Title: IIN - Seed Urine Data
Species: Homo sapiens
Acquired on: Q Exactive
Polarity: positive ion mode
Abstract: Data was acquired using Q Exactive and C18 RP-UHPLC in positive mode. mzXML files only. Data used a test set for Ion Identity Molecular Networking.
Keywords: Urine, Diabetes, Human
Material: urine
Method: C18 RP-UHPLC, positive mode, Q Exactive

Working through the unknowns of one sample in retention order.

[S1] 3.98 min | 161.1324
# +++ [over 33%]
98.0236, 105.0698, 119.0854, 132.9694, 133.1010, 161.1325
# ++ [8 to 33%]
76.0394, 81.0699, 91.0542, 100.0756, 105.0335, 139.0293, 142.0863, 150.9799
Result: Tentative composition C12H17+.

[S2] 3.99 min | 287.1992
# +++ [over 33%]
287.2001 [C19H27O2+ (precursor)]
# ++ [8 to 33%]
81.0700 [C6H9+], 85.0284 [C4H5O2+], 130.0498, 147.0791, 203.0701, 229.1589 [C16H21O+ (loss of C3H6O)], 269.1898 [C19H25O+ (loss of H2O)]
# + [up to 8%]
95.0856 [C7H11+], 107.0854 [C8H11+], 109.1011 [C8H13+], 145.1009 [C11H13+], 187.1118 [C13H15O+], 191.1064 [C12H15O2+ (loss of C7H12)]
Result: Tentative composition C19H27O2+. (p = 0.81)

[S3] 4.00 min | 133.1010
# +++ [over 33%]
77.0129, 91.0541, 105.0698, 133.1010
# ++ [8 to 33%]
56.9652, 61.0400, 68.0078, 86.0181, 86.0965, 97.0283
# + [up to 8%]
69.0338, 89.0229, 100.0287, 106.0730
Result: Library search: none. No formula scored well. Losses from the precursor: C2H4 to 105.0698, C3H6 to 91.0541. Low-mass fragments fit 105.0698 C8H9+, 91.0541 C7H7+. Often a marker: 91.0541 (benzyl or tropylium); isomers are possible.
